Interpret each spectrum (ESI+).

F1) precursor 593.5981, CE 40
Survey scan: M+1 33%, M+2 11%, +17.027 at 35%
# +++ >40%
310.310 [C20H40NO+]
# ++ 10-40%
309.325, 327.336
# + <10%
57.071, 59.061, 69.946, 593.594 [C38H77N2O2+ precursor]
Call: Tentative composition C38H77N2O2+. This spectrum alone may not be enough to confirm it. It comes off at 14.3 min.
Possible structures for C38H76N2O2 [M+H]+ (probability): CCCCCCCCCCCCCCCCCC(=O)NCCNC(=O)CCCCCCCCCCCCCCCCC 0.52; N-(2-aminoethyl)-N-octadecanoyloctadecanamide, CCCCCCCCCCCCCCCCCC(=O)N(CCN)C(=O)CCCCCCCCCCCCCCCCC 0.03; not listed 0.45

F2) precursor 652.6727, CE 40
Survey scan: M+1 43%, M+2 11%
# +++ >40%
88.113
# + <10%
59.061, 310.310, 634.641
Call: Low-mass fragments fit 88.113 C5H14N+. Formula candidates: C46H86N+ (56% of fragment height). It comes off at 14.3 min.

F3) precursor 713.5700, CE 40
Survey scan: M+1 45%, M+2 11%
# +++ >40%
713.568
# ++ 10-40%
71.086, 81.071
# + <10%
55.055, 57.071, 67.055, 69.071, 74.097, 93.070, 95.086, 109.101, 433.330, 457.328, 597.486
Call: Low-mass fragments fit 109.101 C8H13+, 95.086 C7H11+, 93.070 C7H9+, 81.071 C6H9+, 74.097 C4H12N+, 71.086 C5H11+, 69.071 C5H9+, 67.055 C5H7+, 57.071 C4H9+, 55.055 C4H7+. It comes off at 14.3 min.

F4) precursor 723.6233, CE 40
# +++ >40%
59.061 [C2H7N2+]
# ++ 10-40%
60.082 [C3H10N+], 88.113 [C5H14N+]
# + <10%
57.071 [C4H9+], 81.070, 102.128 [C6H16N+], 117.134, 286.102, 327.079, 533.353
Call: Tentative composition C43H83N2O6+. Another ion of the same compound would help confirm this. It comes off at 14.3 min.

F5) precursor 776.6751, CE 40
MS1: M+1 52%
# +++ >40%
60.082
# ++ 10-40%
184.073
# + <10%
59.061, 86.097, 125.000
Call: Low-mass fragments fit 86.097 C5H12N+, 60.082 C3H10N+, 59.061 C2H7N2+. It comes off at 14.3 min.

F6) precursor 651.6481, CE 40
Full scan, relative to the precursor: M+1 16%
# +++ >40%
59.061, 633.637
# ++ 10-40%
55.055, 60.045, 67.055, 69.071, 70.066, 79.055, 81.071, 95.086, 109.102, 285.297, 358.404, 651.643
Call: The ion is C42H84NO3+. The selected precursor is its M+1 isotope peak. It comes off at 14.3 min.

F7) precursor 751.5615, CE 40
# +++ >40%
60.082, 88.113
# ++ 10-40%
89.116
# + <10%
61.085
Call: Low-mass fragments fit 88.113 C5H14N+, 60.082 C3H10N+. The spectrum may be mixed. It comes off at 14.4 min.

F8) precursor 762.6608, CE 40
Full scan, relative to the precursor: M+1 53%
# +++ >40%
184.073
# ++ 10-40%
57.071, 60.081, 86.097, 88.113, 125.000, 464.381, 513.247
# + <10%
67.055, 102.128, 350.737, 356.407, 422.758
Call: Low-mass fragments fit 102.128 C6H16N+, 88.113 C5H14N+, 86.097 C5H12N+, 67.055 C5H7+, 60.081 C3H10N+, 57.071 C4H9+. It comes off at 14.4 min.

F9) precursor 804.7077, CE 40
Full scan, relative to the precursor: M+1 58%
# +++ >40%
88.113 [C5H14N+]
# ++ 10-40%
184.073 [C9H12O4+•]
# + <10%
60.082, 71.086 [C5H11+], 86.097 [C5H12N+], 125.000
Call: Tentative composition C50H94NO6+. It comes off at 14.4 min.

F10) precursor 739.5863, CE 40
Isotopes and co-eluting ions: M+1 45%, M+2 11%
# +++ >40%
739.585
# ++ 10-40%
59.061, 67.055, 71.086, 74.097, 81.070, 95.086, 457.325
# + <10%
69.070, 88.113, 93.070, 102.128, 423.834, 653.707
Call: Tentative composition C45H80NaO6+. Another ion of the same compound would help confirm this. It comes off at 14.4 min.

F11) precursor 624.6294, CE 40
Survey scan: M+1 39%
# +++ >40%
88.113 [C5H14N+], 606.617 [C40H80NO2+ loss of H2O], 624.628 [C40H82NO3+ precursor]
# ++ 10-40%
57.071 [C4H9+], 59.061, 60.045 [C2H6NO+], 70.066 [C4H8N+], 81.070 [C6H9+], 282.279 [C18H36NO+], 284.293, 310.309, 311.294 [C20H39O2+], 340.356, 565.566
Call: Likely the lipid Cer 40:0;O2 (C40H81NO3, [M+H]+). A better scan would help confirm this. It comes off at 14.4 min.

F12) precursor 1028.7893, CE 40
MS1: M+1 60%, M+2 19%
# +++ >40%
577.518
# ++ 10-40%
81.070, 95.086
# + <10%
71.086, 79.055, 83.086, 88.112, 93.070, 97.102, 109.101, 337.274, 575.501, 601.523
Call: Low-mass fragments fit 109.101 C8H13+, 95.086 C7H11+, 81.070 C6H9+. It comes off at 14.4 min.

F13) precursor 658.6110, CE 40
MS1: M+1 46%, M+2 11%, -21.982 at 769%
# +++ >40%
658.610 [C41H81NNaO3+ precursor]
# + <10%
81.071 [C6H9+], 88.112 [C5H14N+], 89.060, 102.128 [C6H16N+], 133.086, 512.869, 545.119
Call: Tentatively the lipid Cer 41:1;O2 (C41H81NO3, [M+Na]+). Another ion of the same compound would help confirm this. It comes off at 14.4 min.

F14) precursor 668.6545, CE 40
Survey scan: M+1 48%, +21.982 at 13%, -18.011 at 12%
# +++ >40%
60.045 [C2H6NO+], 282.278, 650.642
# ++ 10-40%
57.071 [C4H9+], 67.055 [C5H7+], 88.113 [C5H14N+], 95.086 [C7H11+], 102.128 [C6H16N+], 252.268 [C17H34N+], 264.268 [C18H34N+], 300.289 [C18H38NO2+], 311.294 [C20H39O2+], 318.300 [C18H40NO3+], 668.647
Call: The ion is C42H86NO4+. Class: Sphingolipids. It comes off at 14.4 min.

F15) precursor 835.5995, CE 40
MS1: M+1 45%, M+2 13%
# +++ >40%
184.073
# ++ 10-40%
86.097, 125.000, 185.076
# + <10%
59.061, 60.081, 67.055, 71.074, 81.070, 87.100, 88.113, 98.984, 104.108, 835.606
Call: Likely the lipid PC 40:6 (C48H84NO8P, [M+H]+). The selected precursor is its M+1 isotope peak. It comes off at 14.4 min.

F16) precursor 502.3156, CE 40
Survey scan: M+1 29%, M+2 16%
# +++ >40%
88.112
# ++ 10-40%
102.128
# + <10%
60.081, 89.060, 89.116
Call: Tentative composition C29H44NO6+. This spectrum alone may not be enough to confirm it. It comes off at 14.4 min.

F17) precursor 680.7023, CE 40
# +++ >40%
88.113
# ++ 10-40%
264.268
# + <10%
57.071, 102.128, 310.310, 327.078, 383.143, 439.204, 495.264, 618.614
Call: Low-mass fragments fit 88.113 C5H14N+. Formula candidates: C48H90N+ (51% of fragment height); C43H90N3O2+ (56% of fragment height). The spectrum may be mixed. It comes off at 14.5 min.

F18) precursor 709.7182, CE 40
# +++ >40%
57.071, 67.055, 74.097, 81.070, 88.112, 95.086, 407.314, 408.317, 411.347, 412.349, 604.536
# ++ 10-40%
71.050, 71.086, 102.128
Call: Low-mass fragments fit 102.128 C6H16N+, 95.086 C7H11+, 88.112 C5H14N+, 81.070 C6H9+, 74.097 C4H12N+, 71.086 C5H11+, 71.050 C4H7O+, 67.055 C5H7+, 57.071 C4H9+. Formula candidates: C45H93N2O3+ (59% of fragment height). The spectrum may be mixed. It comes off at 14.5 min.

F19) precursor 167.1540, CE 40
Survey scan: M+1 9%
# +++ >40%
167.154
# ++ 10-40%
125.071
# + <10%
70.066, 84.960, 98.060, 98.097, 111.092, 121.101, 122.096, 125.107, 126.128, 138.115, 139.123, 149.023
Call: Tentative composition C10H19N2+. It comes off at 14.5 min.

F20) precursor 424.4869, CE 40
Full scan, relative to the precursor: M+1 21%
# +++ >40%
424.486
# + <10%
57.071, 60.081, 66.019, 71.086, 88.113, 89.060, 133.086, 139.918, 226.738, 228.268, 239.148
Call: Low-mass fragments fit 89.060 C4H9O2+, 88.113 C5H14N+, 71.086 C5H11+, 60.081 C3H10N+, 57.071 C4H9+. It comes off at 14.5 min.

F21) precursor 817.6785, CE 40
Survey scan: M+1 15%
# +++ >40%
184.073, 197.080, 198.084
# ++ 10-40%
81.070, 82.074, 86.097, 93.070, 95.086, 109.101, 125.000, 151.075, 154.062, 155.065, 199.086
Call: Low-mass fragments fit 109.101 C8H13+, 95.086 C7H11+, 93.070 C7H9+, 86.097 C5H12N+, 81.070 C6H9+. It comes off at 14.5 min.

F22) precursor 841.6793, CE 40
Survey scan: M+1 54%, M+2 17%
# +++ >40%
88.113 [C5H14N+], 184.073 [C5H15NO4P+], 197.081 [C10H13O4+]
# ++ 10-40%
69.070 [C5H9+], 74.097 [C4H12N+], 95.086 [C7H11+], 102.128 [C6H16N+], 573.666
Call: Tentatively the lipid PC O-40:4 (C48H90NO7P, [M+NH4]+). It comes off at 14.5 min.

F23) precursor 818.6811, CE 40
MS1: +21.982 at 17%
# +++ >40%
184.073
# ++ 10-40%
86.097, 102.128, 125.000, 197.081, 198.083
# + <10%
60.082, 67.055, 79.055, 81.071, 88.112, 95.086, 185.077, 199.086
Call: Low-mass fragments fit 102.128 C6H16N+, 95.086 C7H11+, 88.112 C5H14N+, 86.097 C5H12N+, 81.071 C6H9+, 60.082 C3H10N+. It comes off at 14.5 min.

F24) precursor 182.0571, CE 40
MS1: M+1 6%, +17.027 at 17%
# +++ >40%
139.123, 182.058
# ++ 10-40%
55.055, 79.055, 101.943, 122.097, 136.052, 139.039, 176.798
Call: Tentative composition C7H8N3O3+. A better scan would help confirm this. It comes off at 14.5 min.

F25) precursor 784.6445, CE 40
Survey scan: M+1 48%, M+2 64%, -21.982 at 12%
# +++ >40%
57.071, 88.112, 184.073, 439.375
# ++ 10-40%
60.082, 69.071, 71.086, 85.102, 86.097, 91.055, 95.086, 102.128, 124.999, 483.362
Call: Low-mass fragments fit 102.128 C6H16N+, 95.086 C7H11+, 91.055 C7H7+, 88.112 C5H14N+, 86.097 C5H12N+, 85.102 C6H13+, 71.086 C5H11+, 69.071 C5H9+, 60.082 C3H10N+, 57.071 C4H9+. It comes off at 14.5 min.

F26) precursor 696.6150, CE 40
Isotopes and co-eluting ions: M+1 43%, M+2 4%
# +++ >40%
57.071 [C4H9+], 397.330, 423.345, 577.518 [C37H69O4+]
# ++ 10-40%
55.055 [C4H7+], 67.055 [C5H7+], 69.071 [C5H9+], 71.086 [C5H11+], 79.055 [C6H7+], 81.071 [C6H9+], 83.086 [C6H11+], 91.055 [C7H7+], 93.070 [C7H9+], 95.086 [C7H11+]
Call: The ion is C42H82NO6+. Class: Glycerolipids. It comes off at 14.5 min.

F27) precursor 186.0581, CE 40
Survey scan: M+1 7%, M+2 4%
# +++ >40%
186.058 [C8H12NO2S+ precursor]
# ++ 10-40%
93.058 [C6H7N+•], 106.065 [C7H8N+ loss of CH4O2S]
# + <10%
57.071 [C4H9+], 59.941, 70.066 [C4H8N+], 72.081 [C4H10N+], 84.960, 98.097 [C6H12N+ loss of C2O2S], 115.954, 132.956, 133.964, 144.956, 168.047
Call: Tentative composition C8H12NO2S+. This spectrum alone may not be enough to confirm it. It comes off at 14.5 min.

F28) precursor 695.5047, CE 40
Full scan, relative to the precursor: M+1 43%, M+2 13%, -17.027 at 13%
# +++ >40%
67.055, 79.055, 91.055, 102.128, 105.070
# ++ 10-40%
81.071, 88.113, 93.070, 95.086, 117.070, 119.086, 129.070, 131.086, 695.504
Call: Low-mass fragments fit 131.086 C10H11+, 129.070 C10H9+, 119.086 C9H11+, 117.070 C9H9+, 105.070 C8H9+, 102.128 C6H16N+, 95.086 C7H11+, 93.070 C7H9+, 91.055 C7H7+, 88.113 C5H14N+, 81.071 C6H9+, 79.055 C6H7+, 67.055 C5H7+. Formula candidates: C35H71N2O11+ (94% of fragment height). It comes off at 14.5 min.

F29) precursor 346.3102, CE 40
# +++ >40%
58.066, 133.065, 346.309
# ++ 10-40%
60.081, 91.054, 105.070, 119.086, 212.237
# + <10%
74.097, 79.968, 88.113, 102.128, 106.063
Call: Formula candidates: C23H40NO+ (92% of fragment height). If right, neutral C23H39NO, [M+H]+. If C23H40NO+: main product ions: 212.237 C14H30N+, 133.065 C9H9O+, 119.086 C9H11+, 105.070 C8H9+, 102.128 C6H16N+, 91.054 C7H7+, 88.113 C5H14N+, 74.097 C4H12N+, 60.081 C3H10N+, 58.066 C3H8N+. The spectrum may be mixed. It comes off at 14.5 min.

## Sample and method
Sample origin: Mus musculus
Mass spectrometer: Thermo Q Exactive Plus Orbitrap
This injection: time: 3 days post-surgery; material: heart; treatment: sham surgery (control); genotype: Fgf21 floxed control (wild type); method: positive ion mode, reversed phase C18; timepoint: 3 Days
Study: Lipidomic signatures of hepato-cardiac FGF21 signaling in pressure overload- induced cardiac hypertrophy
